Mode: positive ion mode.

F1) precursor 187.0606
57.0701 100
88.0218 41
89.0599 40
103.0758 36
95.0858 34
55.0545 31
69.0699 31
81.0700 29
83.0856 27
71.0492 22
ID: Tentative composition C8H11O5+. RT = 192 s

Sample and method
Acquired on: Q Exactive
This injection: run type: pooled QC; method: positive mode, Q Exactive, MS2 DDA
Title: DOM LCMS Interlab Ring Trial - Lab 2
